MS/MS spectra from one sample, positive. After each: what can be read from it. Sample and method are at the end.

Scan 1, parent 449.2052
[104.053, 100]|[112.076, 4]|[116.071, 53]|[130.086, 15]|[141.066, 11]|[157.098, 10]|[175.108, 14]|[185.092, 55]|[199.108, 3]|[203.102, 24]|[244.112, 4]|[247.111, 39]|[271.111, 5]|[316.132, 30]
[M+H]+ of C18H32N4O7S; a weak lead is CSCCC(NC(=O)C(NC(=O)C(N)C(C)O)C(C)O)C(=O)N1CCCC1C(=O)O or something close to it. Likely class: Carboxylic acids and derivatives. Confidence 0.55. Elutes at 1.6 min.
Peak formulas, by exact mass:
- 104.053: C4H10NS+
- 116.071: C5H10NO2+
- 130.086: C6H12NO2+
- 141.066: C6H9N2O2+
- 157.098: C7H13N2O2+
- 175.108: C7H15N2O3+
- 185.092: C8H13N2O3+
- 203.102: C8H15N2O4+
- 247.111: C10H19N2O3S+
- 271.111: C12H19N2O3S+ loss of C6H14N2O4
- 316.132: C13H22N3O4S+ loss of C5H11NO3
Possible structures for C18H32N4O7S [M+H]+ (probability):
- CSCCC(NC(=O)C(NC(=O)C(N)C(C)O)C(C)O)C(=O)N1CCCC1C(=O)O (55%)
- other (45%)

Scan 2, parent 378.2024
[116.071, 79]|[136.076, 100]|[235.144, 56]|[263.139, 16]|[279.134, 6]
[M+H]+ of C19H27N3O5; a weak lead is Tyr-Val-Pro, CC(C)C(NC(=O)C(N)Cc1ccc(O)cc1)C(=O)N1CCCC1C(=O)O or something close to it. Likely class: Carboxylic acids and derivatives. Confidence 0.52. Elutes at 1.6 min.
Peak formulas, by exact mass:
- 116.071: C5H10NO2+
- 136.076: C8H10NO+
- 235.144: C13H19N2O2+ loss of C6H9NO3
- 263.139: C14H19N2O3+ loss of C5H9NO2
- 279.134: C14H19N2O4+ loss of C5H9NO
Possible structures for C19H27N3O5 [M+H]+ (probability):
- Val-Tyr-Pro, CC(C)C(N)C(=O)NC(Cc1ccc(O)cc1)C(=O)N1CCCC1C(=O)O (27%)
- Tyr-Val-Pro, CC(C)C(NC(=O)C(N)Cc1ccc(O)cc1)C(=O)N1CCCC1C(=O)O (20%)
- other (53%)

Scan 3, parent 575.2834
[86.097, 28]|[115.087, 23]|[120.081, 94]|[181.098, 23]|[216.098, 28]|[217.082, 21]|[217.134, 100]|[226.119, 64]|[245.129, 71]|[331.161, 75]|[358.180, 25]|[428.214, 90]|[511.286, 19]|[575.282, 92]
Likely NC(=O)CCC(NC(=O)C1CCCN1C(=O)C1CCCN1C(=O)C(N)Cc1ccccc1)C(=O)NC(CO)C(=O)O or a close isomer (C27H38N6O8, [M+H]+). Likely class: Polypeptides. Confidence 0.72. Elutes at 1.5 min.
Peak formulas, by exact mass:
- 86.097: C5H12N+
- 115.087: C5H11N2O+
- 120.081: C8H10N+
- 181.098: C9H13N2O2+
- 216.098: C8H14N3O4+
- 217.082: C8H13N2O5+
- 217.134: C13H17N2O+
- 226.119: C10H16N3O3+
- 245.129: C14H17N2O2+
- 331.161: C13H23N4O6+
- 358.180: C24H24NO2+
- 428.214: C18H30N5O7+ loss of C9H9NO
- 575.282: C27H39N6O8+ precursor
Possible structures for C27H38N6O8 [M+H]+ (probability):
- NC(=O)CCC(NC(=O)C1CCCN1C(=O)C1CCCN1C(=O)C(N)Cc1ccccc1)C(=O)NC(CO)C(=O)O (72%)
- other (28%)

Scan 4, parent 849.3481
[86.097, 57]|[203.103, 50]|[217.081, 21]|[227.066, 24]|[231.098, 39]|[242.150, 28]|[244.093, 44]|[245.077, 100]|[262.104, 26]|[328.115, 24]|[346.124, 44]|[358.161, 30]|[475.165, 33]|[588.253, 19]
C33H53N8O18+; most likely C33H52N8O18 as [M+H]+. No structure assigned. Confidence 0.86. Elutes at 1.6 min.
Peak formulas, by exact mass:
- 86.097: C5H12N+
- 203.103: C8H15N2O4+
- 217.081: C8H13N2O5+
- 227.066: C9H11N2O5+
- 231.098: C9H15N2O5+
- 242.150: C11H20N3O3+
- 244.093: C9H14N3O5+
- 245.077: C9H13N2O6+
- 346.124: C13H20N3O8+

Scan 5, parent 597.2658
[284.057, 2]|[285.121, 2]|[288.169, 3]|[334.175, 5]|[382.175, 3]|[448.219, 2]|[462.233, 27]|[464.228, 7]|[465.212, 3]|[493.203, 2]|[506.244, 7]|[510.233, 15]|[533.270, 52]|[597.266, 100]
Best ion formula, uncertain: C27H38N6NaO8+. A better scan would help confirm this. Elutes at 1.5 min.

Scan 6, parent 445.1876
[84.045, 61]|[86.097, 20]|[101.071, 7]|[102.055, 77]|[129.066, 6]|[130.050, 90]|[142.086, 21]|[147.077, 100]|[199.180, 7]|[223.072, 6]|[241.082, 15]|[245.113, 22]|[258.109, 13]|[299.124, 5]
Low-mass fragments fit 147.077 C5H11N2O3+, 142.086 C7H12NO2+, 130.050 C5H8NO3+, 129.066 C5H9N2O2+, 102.055 C4H8NO2+, 101.071 C4H9N2O+, 86.097 C5H12N+, 84.045 C4H6NO+. Possible markers: 86.097 (leucine or isoleucine immonium), 84.045 (glutamate or glutamine fragment). Elutes at 1.5 min.

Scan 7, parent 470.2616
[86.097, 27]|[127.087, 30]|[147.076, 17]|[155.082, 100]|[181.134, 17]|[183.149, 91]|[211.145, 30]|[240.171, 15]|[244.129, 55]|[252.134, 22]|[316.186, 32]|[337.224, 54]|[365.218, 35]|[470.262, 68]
C21H36N5O7+; most likely C21H35N5O7 as [M+H]+. No structure assigned. Likely class: Polypeptides. Confidence 0.84. Elutes at 1.6 min.
Peak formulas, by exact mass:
- 86.097: C5H12N+
- 127.087: C6H11N2O+
- 147.076: C5H11N2O3+
- 155.082: C7H11N2O2+
- 181.134: C10H17N2O+
- 183.149: C10H19N2O+
- 211.145: C11H19N2O2+
- 240.171: C12H22N3O2+
- 244.129: C10H18N3O4+
- 252.134: C12H18N3O3+
- 316.186: C14H26N3O5+ loss of C7H10N2O2
- 337.224: C17H29N4O3+ loss of C4H7NO4
- 365.218: C18H29N4O4+ loss of C3H7NO3
- 470.262: C21H36N5O7+ precursor
Possible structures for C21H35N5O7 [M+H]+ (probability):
- CCC(C)C(NC(=O)C1CCCN1C(=O)CNC(=O)C1CCCN1)C(=O)NC(CO)C(=O)O (in silico) (8%)
- CCC(C)C(NC(=O)C1CCCN1C(=O)C1CCCN1C(=O)CN)C(=O)NC(CO)C(=O)O (in silico) (3%)
- other (89%)

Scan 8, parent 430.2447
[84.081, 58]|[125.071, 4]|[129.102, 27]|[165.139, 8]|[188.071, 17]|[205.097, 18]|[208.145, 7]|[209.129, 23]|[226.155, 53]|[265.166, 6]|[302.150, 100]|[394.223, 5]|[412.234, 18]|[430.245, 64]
Likely NCCCCC(N)C(=O)N1CCCC1C(=O)NC(Cc1c[nH]c2ccccc12)C(=O)O or a close isomer (C22H31N5O4, [M+H]+). Likely class: Carboxylic acids and derivatives. Confidence 0.73. Elutes at 1.6 min.
Peak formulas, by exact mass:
- 84.081: C5H10N+
- 125.071: C6H9N2O+
- 129.102: C6H13N2O+
- 165.139: C10H17N2+
- 188.071: C11H10NO2+
- 205.097: C11H13N2O2+
- 208.145: C11H18N3O+
- 209.129: C11H17N2O2+
- 226.155: C11H20N3O2+
- 265.166: C13H21N4O2+ loss of C9H11NO2
- 302.150: C16H20N3O3+ loss of C6H12N2O
- 394.223: C22H28N5O2+ loss of 2 H2O
- 412.234: C22H30N5O3+ loss of H2O
- 430.245: C22H32N5O4+ precursor
Possible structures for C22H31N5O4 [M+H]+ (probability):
- NCCCCC(N)C(=O)N1CCCC1C(=O)NC(Cc1c[nH]c2ccccc12)C(=O)O (73%)
- other (27%)

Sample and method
Listed for the study as a whole: Pseudomonas, Bacillus
Mass spectrometer: Q Exactive
Preparation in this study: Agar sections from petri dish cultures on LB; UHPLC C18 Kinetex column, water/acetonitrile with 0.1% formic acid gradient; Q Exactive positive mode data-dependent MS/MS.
Medium: LB agar
Time: 96 h
Title: Pseud Bac timecourse 2
